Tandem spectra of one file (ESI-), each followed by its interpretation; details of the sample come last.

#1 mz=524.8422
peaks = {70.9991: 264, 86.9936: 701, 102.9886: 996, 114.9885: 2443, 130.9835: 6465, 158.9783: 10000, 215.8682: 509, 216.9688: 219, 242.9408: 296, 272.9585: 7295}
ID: Reads as inorganic or metal-containing ion.

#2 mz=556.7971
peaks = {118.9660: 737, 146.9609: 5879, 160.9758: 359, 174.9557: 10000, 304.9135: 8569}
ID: Reads as inorganic or metal-containing ion.

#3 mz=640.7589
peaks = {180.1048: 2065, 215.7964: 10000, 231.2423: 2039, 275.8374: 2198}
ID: Reads as inorganic or metal-containing ion.

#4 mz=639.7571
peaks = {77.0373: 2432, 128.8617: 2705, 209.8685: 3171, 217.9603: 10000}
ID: Reads as inorganic or metal-containing ion.

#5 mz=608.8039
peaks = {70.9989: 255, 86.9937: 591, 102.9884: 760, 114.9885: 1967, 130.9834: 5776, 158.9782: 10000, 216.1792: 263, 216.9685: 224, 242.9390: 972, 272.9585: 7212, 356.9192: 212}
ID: Reads as inorganic or metal-containing ion.

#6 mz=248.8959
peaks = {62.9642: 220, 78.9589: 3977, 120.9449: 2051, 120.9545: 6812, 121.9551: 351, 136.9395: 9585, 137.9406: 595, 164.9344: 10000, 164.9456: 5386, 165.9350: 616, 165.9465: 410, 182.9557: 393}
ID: Reads as inorganic or metal-containing ion.

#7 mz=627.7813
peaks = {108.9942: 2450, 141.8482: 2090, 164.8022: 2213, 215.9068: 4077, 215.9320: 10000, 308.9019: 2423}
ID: Reads as inorganic or metal-containing ion.

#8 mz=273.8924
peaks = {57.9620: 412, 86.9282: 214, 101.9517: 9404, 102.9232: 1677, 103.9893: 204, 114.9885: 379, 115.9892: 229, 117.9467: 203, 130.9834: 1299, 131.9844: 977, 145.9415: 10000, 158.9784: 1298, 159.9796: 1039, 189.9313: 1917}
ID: Reads as inorganic or metal-containing ion.

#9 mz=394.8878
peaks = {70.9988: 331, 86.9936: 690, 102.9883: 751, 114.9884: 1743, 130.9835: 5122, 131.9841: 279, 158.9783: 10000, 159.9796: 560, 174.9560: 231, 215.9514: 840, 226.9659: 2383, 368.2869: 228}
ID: Reads as inorganic or metal-containing ion.

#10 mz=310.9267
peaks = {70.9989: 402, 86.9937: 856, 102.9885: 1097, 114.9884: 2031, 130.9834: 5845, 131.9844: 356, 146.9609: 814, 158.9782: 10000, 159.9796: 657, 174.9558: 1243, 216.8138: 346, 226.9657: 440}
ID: Reads as inorganic or metal-containing ion.

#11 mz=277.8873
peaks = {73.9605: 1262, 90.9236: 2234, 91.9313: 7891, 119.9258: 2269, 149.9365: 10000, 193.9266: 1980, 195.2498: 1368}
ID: Reads as inorganic or metal-containing ion.

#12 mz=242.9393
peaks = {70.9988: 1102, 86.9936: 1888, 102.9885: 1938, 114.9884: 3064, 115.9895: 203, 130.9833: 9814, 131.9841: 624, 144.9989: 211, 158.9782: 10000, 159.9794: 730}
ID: Reads as inorganic or metal-containing ion.

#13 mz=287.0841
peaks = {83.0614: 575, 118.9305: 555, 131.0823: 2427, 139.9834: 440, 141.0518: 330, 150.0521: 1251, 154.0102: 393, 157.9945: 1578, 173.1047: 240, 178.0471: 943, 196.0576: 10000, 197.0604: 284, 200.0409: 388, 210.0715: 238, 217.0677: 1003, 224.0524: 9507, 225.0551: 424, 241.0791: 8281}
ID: Precursor loses CH2O2 to 241.0791. By mass alone: 131.0823 C5H11N2O2-, 83.0614 C4H7N2-.

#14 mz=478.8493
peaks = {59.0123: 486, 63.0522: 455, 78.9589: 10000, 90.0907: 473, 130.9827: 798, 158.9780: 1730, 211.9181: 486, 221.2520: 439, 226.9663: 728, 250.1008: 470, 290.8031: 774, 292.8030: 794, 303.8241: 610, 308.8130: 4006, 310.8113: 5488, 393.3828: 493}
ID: Reads as inorganic or metal-containing ion.

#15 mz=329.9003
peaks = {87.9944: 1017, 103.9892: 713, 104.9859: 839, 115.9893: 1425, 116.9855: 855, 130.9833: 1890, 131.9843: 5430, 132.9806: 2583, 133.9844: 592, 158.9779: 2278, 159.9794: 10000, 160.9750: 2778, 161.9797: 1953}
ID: Reads as inorganic or metal-containing ion.

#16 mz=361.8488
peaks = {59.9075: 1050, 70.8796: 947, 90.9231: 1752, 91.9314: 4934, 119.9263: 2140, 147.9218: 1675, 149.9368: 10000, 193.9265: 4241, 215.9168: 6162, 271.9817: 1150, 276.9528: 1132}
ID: Reads as inorganic or metal-containing ion.

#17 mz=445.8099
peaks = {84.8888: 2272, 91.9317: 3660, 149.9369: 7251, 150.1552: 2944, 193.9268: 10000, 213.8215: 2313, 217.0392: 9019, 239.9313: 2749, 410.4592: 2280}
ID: Reads as inorganic or metal-containing ion.

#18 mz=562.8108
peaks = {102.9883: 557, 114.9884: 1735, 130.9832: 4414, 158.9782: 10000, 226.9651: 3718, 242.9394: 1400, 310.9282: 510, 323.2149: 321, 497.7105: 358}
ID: Reads as inorganic or metal-containing ion.

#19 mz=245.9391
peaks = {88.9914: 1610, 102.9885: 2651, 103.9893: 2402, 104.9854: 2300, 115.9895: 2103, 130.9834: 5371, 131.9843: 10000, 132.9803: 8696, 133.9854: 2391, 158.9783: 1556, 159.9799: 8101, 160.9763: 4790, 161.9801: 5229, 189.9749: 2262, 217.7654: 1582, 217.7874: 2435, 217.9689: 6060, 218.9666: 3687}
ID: Reads as inorganic or metal-containing ion.

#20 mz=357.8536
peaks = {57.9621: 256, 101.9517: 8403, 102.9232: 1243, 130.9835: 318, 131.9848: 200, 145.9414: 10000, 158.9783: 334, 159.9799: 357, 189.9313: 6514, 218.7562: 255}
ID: Reads as inorganic or metal-containing ion.

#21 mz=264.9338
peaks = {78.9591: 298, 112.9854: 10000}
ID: Reads as inorganic or metal-containing ion.

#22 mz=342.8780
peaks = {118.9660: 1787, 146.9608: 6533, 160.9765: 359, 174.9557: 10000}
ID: Reads as inorganic or metal-containing ion.

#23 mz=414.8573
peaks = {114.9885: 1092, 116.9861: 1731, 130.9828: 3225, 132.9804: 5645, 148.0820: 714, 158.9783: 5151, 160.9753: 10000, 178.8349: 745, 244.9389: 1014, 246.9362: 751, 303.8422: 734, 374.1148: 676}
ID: Reads as inorganic or metal-containing ion.

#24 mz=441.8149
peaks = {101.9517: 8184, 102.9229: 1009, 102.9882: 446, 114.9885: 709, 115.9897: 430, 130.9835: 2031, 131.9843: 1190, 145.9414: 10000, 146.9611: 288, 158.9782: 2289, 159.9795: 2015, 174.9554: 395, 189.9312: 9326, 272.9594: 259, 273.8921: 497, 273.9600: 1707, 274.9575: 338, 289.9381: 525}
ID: Reads as inorganic or metal-containing ion.

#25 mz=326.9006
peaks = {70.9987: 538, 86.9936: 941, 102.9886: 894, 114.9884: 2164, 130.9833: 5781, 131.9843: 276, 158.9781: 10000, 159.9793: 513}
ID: Reads as inorganic or metal-containing ion.
